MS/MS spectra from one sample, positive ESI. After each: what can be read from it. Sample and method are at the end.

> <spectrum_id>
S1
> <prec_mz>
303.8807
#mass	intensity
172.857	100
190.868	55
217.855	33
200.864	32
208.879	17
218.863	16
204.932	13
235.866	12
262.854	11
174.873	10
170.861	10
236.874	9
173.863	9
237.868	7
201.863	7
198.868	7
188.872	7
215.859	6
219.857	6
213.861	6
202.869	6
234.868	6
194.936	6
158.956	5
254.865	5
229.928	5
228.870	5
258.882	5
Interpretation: Likely inorganic or metal-containing ion. Estimated probability 0.80. tR 14.5 min.

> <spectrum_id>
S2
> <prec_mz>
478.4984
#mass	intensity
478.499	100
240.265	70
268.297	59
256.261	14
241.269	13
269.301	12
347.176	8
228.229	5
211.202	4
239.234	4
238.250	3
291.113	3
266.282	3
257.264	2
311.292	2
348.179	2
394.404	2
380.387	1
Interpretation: Best ion formula, uncertain: C32H64NO+. tR 12.7 min.

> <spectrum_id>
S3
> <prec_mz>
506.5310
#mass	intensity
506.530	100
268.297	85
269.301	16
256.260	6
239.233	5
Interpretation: Best ion formula, uncertain: C34H68NO+. Estimated probability 0.69. tR 12.9 min.
Chance of each structure for C34H67NO [M+H]+: N-[(Z)-octadec-9-enyl]hexadecanamide, CCCCCCCCC=CCCCCCCCCNC(=O)CCCCCCCCCCCCCCC 0.34; none of these 0.66
Peak formulas, by exact mass: m/z 256.260 C16H34NO+; m/z 268.297 C18H38N+; m/z 506.530 precursor

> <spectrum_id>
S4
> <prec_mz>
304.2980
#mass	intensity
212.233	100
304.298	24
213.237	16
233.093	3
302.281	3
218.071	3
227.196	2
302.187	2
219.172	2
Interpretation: Best ion formula, uncertain: C21H38N+. A better scan would help confirm this. Much of the strong signal is not assigned to this ion. tR 14.1 min.

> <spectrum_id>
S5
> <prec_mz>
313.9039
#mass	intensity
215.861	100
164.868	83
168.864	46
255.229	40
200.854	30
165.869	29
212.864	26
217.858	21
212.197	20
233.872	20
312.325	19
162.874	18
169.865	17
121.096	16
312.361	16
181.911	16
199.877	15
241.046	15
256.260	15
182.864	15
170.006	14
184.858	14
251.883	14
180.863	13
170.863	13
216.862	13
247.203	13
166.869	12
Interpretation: Likely inorganic or metal-containing ion. Estimated probability 0.80. tR 14.2 min.

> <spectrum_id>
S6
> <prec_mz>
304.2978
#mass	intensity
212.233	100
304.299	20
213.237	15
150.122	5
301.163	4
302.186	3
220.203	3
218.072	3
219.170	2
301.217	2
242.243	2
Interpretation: Best ion formula, uncertain: C21H38N+. A better scan would help confirm this. Much of the strong signal is not assigned to this ion. tR 14.0 min.

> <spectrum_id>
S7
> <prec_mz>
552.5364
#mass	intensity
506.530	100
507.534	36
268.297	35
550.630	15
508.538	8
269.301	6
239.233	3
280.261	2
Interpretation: C35H70NO3+; most likely C35H69NO3 as [M+H]+. No structure assigned. Estimated probability 0.79. tR 13.3 min.
Peak formulas, by exact mass: m/z 268.297 C18H38N+; m/z 506.530 C34H68NO+ (CH2O2 lost)

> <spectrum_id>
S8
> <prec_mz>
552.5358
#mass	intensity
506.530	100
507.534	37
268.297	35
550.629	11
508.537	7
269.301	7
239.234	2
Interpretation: C35H70NO3+; most likely C35H69NO3 as [M+H]+. No structure assigned. Estimated probability 0.79. tR 13.2 min.
Peak formulas, by exact mass: m/z 268.297 C18H38N+; m/z 506.530 C34H68NO+ (CH2O2 lost)

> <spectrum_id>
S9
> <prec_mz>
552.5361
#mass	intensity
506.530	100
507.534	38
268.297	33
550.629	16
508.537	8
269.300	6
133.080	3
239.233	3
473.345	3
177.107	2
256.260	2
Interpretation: C35H70NO3+; most likely C35H69NO3 as [M+H]+. No structure assigned. Estimated probability 0.79. tR 13.2 min.
Peak formulas, by exact mass: m/z 268.297 C18H38N+; m/z 506.530 C34H68NO+ (CH2O2 lost)

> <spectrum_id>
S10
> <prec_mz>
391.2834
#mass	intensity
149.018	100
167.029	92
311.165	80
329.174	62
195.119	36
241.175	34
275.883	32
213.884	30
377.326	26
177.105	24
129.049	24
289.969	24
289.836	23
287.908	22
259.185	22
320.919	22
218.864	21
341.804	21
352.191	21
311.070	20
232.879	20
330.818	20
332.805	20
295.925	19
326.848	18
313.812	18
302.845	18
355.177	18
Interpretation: Best ion formula, uncertain: C24H39O4+. Much of the strong signal is not assigned to this ion. tR 15.5 min.

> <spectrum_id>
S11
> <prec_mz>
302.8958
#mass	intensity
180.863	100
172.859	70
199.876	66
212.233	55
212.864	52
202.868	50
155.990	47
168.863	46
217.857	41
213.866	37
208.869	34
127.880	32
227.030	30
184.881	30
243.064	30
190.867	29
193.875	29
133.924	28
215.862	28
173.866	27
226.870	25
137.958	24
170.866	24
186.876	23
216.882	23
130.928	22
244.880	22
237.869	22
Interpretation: Likely inorganic or metal-containing ion. A better scan would help confirm this. Estimated probability 0.77. tR 14.3 min.

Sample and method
Organism or sample type: Aspergillus niger
Mass spectrometer: impact II
Study design: Aspergillus niger ATCC 1015 was grown in three different media (YPD, AF6 and EG:JM) to compare its metabolite profiles.
Medium: AF6
Strain: ATCC 1015
Project: Aspergillus niger ATCC 1015 in different media
MassIVE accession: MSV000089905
